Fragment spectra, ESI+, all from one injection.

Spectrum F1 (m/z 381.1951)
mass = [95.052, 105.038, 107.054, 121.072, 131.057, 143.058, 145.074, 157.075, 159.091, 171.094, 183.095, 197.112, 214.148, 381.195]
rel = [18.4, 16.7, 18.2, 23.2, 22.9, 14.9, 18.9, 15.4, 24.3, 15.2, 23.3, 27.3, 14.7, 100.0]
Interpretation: Best ion formula, uncertain: C19H22FN8+. This scan alone may not settle the call. Much of the strong signal is not assigned to this ion. It comes off at 321 s.

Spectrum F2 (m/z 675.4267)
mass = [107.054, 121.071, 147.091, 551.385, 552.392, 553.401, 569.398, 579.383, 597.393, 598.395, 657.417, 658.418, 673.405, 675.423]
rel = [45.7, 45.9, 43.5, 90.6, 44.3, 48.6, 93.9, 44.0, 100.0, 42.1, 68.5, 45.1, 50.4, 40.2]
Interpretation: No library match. Formula: undetermined. It comes off at 323 s.

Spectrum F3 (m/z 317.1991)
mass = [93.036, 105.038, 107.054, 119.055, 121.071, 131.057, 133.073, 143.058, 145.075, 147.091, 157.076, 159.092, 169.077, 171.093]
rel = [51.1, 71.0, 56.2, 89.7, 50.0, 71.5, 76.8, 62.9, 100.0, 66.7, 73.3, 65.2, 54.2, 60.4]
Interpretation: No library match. Formula: undetermined. Low-mass fragments fit 157.076 C10H9N2+. It comes off at 325 s.

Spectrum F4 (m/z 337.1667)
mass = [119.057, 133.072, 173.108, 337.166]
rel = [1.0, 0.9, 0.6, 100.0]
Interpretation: Likely formula C19H20N4O2 ([M+H]+, ion C19H21N4O2+). It comes off at 325 s.
Structure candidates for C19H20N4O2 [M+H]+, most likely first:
- Cc1ccn2c(N=Nc3ccc4c(c3)OCO4)c(C(C)(C)C)nc2c1, p=0.14
- Cc1ccc2nc(C(C)(C)C)c(N=Nc3ccc4c(c3)OCO4)n2c1, p=0.05
- CC(C)c1nc2ccccc2n1CC(=O)NN=Cc1cccc(O)c1, p=0.03
- other, p=0.78

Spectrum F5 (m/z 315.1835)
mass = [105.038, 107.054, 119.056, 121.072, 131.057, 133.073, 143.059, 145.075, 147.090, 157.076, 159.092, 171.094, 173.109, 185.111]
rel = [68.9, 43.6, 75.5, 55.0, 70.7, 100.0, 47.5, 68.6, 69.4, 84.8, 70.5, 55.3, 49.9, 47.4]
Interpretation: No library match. Formula: undetermined. Low-mass fragments fit 157.076 C10H9N2+. It comes off at 327 s.

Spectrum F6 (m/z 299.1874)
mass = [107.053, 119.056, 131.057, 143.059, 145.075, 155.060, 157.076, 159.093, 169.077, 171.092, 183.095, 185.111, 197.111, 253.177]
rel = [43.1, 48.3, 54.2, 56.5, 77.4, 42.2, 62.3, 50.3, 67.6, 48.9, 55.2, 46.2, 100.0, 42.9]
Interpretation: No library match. Formula: undetermined. Low-mass fragments fit 171.092 C11H11N2+, 157.076 C10H9N2+. It comes off at 328 s.

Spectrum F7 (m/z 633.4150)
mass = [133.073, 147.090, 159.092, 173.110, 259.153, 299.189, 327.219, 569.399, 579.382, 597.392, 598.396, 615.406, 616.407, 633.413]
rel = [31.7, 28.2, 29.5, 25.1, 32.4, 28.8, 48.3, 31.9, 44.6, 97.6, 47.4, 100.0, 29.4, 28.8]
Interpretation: The ion is C40H57O6+. Another ion of the same compound would help confirm this. It comes off at 330 s.

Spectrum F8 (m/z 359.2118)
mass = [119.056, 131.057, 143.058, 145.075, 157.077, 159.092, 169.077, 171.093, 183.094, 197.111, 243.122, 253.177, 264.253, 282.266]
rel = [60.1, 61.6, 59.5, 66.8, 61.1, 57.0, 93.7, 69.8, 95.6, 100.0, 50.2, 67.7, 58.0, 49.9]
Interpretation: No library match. Formula: undetermined. It comes off at 331 s.

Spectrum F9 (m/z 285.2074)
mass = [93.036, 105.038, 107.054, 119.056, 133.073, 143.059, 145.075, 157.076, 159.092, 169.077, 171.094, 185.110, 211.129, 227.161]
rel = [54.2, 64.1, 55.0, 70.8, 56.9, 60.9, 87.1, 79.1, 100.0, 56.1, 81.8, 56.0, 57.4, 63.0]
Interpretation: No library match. Formula: undetermined. Low-mass fragments fit 157.076 C10H9N2+. It comes off at 335 s.

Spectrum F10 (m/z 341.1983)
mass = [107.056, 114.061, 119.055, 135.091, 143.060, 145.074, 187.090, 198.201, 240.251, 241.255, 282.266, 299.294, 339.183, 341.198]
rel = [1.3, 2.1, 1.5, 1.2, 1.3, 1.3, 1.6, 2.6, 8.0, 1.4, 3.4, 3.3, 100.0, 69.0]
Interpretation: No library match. Formula candidates: C19H25N4O2+ (43% of fragment height). It comes off at 338 s.

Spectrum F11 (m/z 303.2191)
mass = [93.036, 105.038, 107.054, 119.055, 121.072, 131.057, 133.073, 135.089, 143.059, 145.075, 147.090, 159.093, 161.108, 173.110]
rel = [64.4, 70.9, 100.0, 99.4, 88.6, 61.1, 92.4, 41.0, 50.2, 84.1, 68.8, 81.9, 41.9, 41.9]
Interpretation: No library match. Formula: undetermined. Low-mass fragments fit 161.108 C10H13N2+. It comes off at 349 s.

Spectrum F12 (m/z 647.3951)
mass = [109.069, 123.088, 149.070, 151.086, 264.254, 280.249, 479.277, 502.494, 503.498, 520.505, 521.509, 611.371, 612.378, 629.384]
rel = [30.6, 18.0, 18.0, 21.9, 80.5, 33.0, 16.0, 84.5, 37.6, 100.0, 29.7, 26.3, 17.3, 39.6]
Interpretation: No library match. Formula: undetermined. Losses from the precursor: H2O to 629.384, 2 H2O to 611.371. It comes off at 349 s.

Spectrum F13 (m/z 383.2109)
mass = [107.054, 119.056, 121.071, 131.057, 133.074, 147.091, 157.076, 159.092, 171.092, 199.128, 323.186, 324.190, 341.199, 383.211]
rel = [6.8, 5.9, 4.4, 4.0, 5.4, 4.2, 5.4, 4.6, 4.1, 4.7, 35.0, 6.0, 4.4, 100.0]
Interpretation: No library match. Formula: undetermined. Losses from the precursor: C2H2O to 341.199. Low-mass fragments fit 171.092 C11H11N2+, 157.076 C10H9N2+. It comes off at 355 s.

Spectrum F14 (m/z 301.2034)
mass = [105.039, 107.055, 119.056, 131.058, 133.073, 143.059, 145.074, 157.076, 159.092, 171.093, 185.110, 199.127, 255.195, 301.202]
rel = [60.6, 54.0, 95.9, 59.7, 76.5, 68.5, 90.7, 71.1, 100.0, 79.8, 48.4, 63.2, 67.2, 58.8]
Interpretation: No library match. Formula: undetermined. Low-mass fragments fit 157.076 C10H9N2+. It comes off at 357 s.

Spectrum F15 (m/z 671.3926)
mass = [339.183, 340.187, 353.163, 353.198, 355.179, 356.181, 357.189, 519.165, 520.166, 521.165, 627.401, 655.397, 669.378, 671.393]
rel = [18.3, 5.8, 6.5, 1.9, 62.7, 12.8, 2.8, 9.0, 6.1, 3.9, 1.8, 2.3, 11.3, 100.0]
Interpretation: Best ion formula, uncertain: C40H56NaO7+. Another ion of the same compound would help confirm this. It comes off at 363 s.

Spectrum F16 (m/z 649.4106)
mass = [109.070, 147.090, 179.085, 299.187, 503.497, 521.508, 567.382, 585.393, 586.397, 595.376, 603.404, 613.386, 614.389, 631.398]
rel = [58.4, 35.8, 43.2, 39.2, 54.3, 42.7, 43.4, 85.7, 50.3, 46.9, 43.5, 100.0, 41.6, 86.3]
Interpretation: Best ion formula, uncertain: C40H57O7+. This scan alone may not settle the call. Much of the strong signal is not assigned to this ion. It comes off at 363 s.

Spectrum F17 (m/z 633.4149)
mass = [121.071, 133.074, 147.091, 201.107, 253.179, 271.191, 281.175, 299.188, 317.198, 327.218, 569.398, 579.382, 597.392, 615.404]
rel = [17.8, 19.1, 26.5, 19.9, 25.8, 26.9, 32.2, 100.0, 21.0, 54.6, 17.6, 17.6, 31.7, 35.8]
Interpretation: The ion is C40H57O6+. Another ion of the same compound would help confirm this. It comes off at 367 s.

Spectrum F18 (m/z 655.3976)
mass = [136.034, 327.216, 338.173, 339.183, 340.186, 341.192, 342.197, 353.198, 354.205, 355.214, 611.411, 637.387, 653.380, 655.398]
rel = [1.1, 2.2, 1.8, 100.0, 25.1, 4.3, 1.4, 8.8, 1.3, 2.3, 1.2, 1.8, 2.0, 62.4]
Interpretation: The ion is C40H56NaO6+. It comes off at 369 s.

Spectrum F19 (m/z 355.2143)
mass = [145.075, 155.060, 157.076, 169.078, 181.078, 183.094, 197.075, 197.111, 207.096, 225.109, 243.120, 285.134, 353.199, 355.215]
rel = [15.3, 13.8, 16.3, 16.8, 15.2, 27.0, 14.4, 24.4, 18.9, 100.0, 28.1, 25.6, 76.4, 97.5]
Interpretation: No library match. Formula: undetermined. Low-mass fragments fit 157.076 C10H9N2+. It comes off at 370 s.

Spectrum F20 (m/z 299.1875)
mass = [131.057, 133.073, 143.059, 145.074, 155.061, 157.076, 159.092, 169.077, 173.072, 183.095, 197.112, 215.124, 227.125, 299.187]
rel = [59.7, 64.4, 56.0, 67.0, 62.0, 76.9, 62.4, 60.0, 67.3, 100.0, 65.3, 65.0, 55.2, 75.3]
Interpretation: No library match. Formula: undetermined. Low-mass fragments fit 157.076 C10H9N2+, 155.061 C10H7N2+. It comes off at 373 s.

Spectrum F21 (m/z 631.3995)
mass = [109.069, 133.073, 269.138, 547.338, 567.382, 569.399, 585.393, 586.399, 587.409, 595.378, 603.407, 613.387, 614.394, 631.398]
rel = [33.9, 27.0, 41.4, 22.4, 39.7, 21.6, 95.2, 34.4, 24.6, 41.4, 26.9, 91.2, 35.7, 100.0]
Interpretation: Best ion formula, uncertain: C40H55O6+. Another ion of the same compound would help confirm this. It comes off at 377 s.

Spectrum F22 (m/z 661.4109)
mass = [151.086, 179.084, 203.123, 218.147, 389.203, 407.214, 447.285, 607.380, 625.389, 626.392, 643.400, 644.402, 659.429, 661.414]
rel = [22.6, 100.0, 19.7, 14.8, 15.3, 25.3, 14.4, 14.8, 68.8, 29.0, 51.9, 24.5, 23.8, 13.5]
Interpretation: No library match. Formula: undetermined. Losses from the precursor: H2O to 643.400, 2 H2O to 625.389, 3 H2O to 607.380. It comes off at 388 s.

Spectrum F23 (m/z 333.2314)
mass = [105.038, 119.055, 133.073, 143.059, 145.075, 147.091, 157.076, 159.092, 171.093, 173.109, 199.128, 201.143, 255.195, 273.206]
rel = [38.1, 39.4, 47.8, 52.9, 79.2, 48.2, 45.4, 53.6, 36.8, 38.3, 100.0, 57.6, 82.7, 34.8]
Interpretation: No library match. Formula: undetermined. Low-mass fragments fit 157.076 C10H9N2+. It comes off at 391 s.

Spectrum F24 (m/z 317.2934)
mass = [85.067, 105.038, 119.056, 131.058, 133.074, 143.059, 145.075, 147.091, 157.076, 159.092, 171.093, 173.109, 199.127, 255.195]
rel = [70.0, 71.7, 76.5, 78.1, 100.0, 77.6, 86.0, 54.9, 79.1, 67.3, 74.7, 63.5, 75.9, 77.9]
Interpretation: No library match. Formula: undetermined. It comes off at 393 s.

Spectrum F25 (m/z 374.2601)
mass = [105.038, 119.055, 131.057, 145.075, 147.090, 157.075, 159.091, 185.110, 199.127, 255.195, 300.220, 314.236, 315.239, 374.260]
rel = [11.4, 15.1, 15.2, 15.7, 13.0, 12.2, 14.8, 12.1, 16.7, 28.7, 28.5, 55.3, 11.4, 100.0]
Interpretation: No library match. Formula: undetermined. It comes off at 395 s.

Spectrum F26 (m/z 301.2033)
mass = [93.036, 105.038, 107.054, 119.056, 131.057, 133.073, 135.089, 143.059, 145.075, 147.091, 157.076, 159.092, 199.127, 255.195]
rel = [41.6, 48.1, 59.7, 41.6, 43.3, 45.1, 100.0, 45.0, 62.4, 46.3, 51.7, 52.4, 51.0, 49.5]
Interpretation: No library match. Formula: undetermined. Low-mass fragments fit 157.076 C10H9N2+. It comes off at 399 s.

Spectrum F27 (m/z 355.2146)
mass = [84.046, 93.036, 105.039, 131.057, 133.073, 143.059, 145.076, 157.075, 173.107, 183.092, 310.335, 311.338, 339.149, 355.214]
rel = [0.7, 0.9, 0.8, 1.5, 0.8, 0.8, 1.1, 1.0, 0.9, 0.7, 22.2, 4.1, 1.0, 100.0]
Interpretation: Best ion formula, uncertain: C23H28N2Na+. This scan alone may not settle the call. It comes off at 400 s.

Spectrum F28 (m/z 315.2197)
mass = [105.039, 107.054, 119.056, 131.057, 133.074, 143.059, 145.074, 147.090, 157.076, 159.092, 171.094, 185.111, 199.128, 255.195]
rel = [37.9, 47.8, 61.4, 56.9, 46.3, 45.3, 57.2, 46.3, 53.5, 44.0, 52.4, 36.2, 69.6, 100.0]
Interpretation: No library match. Formula: undetermined. Low-mass fragments fit 157.076 C10H9N2+. It comes off at 401 s.

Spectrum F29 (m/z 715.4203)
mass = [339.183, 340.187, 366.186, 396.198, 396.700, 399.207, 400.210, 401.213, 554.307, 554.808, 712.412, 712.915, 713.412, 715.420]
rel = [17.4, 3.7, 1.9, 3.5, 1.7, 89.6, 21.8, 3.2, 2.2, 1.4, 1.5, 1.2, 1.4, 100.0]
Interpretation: Best ion formula, uncertain: C42H60NaO8+. Another ion of the same compound would help confirm this. It comes off at 404 s.

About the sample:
Source: Sarcophyton glaucum
Mass spectrometer: maXis
Preparation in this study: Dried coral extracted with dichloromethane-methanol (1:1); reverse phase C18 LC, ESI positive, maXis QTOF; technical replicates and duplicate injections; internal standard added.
Extract: dichloromethane-methanol (1:1)
Setting: Wonder Channel
Method: C18 reverse phase, ESI positive, maXis
Strain: S. glaucum clade F
Latitude and longitude as deposited: 7.18 N, 134.36 E
Material: soft coral crude extract
Dataset: Sarcophyton coral samples from Palau
Repository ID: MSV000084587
